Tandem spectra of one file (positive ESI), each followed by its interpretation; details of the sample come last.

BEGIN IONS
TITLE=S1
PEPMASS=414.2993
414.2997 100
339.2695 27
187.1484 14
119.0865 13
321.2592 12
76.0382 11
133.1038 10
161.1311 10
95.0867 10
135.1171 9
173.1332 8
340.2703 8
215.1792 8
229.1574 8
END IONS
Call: The ion is C26H40NO3+. Retention time: 202 s.

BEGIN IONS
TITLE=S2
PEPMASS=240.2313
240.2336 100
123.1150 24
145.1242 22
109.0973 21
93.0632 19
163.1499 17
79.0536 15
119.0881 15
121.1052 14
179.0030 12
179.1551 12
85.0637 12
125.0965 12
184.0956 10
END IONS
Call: Not annotated. Retention time: 204 s.

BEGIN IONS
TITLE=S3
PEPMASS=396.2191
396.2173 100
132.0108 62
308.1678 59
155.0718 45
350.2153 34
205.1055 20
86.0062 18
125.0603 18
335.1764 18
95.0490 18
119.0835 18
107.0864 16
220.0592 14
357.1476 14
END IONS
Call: Small ions: 95.0490 C6H7O+. Retention time: 209 s.

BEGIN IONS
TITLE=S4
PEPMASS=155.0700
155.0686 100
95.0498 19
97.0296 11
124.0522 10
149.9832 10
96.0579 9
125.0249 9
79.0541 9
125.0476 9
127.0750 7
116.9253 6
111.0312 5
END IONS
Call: Ion C8H11O3+, likely [M+H]+ of C8H10O3; structure open. Retention time: 210 s.

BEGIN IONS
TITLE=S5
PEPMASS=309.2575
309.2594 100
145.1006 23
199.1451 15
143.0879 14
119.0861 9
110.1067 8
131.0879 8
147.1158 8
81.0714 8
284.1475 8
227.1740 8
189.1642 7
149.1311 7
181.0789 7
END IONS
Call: Small ions: 147.1158 C11H15+, 145.1006 C11H13+. Retention time: 215 s.

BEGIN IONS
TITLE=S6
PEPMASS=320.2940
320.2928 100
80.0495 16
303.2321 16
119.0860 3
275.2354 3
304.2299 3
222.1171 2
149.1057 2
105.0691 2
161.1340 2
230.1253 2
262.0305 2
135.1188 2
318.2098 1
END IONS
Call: Ion formula probably C21H38NO+. Retention time: 219 s.

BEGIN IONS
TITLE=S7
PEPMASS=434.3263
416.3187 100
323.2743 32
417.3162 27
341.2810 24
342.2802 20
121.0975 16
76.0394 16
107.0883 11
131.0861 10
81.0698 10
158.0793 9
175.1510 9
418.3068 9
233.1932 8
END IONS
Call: The ion is C26H44NO4+. Retention time: 239 s.

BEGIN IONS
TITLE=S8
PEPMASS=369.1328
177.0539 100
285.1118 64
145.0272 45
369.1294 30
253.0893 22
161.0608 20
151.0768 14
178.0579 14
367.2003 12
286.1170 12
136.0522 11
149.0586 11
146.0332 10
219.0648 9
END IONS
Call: Unassigned. Retention time: 247 s.

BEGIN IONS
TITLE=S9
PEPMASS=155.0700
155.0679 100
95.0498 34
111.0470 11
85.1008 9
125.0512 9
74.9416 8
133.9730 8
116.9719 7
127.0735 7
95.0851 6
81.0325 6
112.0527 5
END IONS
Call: Mass differences fit C2H4O2 to 95.0498. Small ions: 95.0851 C7H11+. Retention time: 250 s.

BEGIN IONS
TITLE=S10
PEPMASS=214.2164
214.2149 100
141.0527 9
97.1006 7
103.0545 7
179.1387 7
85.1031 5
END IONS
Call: Ion formula probably C13H28NO+. Retention time: 291 s.

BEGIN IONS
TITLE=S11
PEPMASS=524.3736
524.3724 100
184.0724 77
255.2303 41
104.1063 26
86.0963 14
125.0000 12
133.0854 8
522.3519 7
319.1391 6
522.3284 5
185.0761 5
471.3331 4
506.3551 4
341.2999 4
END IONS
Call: Small ions: 133.0854 C6H13O3+, 104.1063 C5H14NO+, 86.0963 C5H12N+. Possible markers: 104.1063 (choline). Retention time: 309 s.

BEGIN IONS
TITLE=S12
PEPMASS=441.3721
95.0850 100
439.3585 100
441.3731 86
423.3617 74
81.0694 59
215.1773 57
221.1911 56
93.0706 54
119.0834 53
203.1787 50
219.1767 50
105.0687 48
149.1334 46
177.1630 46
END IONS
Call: The ion is C30H49O2+. Retention time: 326 s.

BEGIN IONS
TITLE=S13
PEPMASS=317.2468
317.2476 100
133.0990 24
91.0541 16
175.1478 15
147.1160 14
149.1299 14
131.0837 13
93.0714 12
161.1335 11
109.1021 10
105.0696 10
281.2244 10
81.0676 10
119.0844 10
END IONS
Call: The ion is C21H33O2+. Retention time: 354 s.

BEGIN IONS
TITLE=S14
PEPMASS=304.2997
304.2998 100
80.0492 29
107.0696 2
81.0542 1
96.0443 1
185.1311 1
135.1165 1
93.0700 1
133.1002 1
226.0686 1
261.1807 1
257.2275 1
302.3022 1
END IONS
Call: The ion is C21H38N+. Likely class: Pyridines and derivatives. A better scan would help confirm this. Estimated probability 0.98. Retention time: 358 s.
Assigned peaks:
80.0492 C5H6N+
304.2998 C21H38N+ precursor

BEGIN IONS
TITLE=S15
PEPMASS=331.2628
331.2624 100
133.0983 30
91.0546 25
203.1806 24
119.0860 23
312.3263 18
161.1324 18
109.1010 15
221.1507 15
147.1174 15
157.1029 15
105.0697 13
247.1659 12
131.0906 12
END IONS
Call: The ion is C22H35O2+. Retention time: 371 s.

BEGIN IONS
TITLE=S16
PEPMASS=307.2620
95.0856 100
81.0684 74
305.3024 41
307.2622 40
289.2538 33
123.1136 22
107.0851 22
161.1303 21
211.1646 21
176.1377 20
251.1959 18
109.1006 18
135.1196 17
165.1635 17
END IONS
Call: The ion is C20H35O2+. Some main peaks are unassigned, so the spectrum may be mixed. Retention time: 386 s.

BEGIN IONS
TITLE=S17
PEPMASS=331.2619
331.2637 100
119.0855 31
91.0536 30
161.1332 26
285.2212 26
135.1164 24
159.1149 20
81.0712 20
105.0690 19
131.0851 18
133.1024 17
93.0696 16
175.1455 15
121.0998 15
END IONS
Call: The ion is C22H35O2+. Retention time: 415 s.

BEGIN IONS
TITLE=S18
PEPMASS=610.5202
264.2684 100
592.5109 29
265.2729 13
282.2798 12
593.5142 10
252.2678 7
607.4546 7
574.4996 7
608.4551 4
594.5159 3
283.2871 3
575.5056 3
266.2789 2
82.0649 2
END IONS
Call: Probably Cer 40:7;O2, C40H67NO3, as [M+H]+. Estimated probability 0.78. Retention time: 487 s.
Assigned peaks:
252.2678 C17H34N+
264.2684 C18H34N+

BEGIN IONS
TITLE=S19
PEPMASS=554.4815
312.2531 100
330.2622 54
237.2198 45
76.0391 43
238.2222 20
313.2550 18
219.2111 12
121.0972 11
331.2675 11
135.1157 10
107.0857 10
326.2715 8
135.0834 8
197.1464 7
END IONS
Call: Small ions: 135.1157 C10H15+, 121.0972 C4H13N2O2+, 107.0857 C8H11+, 76.0391 C2H6NO2+. Retention time: 509 s.

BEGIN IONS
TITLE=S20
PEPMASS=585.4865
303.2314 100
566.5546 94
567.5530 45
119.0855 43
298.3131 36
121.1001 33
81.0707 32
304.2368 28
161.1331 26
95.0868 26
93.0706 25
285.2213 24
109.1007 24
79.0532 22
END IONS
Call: Small ions: 121.1001 C9H13+, 119.0855 C9H11+, 109.1007 C8H13+, 79.0532 C6H7+. Retention time: 525 s.

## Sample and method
Sample origin: Homo sapiens
Mass spectrometer: maXis
Study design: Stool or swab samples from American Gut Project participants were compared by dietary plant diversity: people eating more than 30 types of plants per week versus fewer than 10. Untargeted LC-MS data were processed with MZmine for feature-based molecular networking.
This injection: method: maXis QTOF LC-MS; treatment: diet with fewer than 10 types of plants
Title: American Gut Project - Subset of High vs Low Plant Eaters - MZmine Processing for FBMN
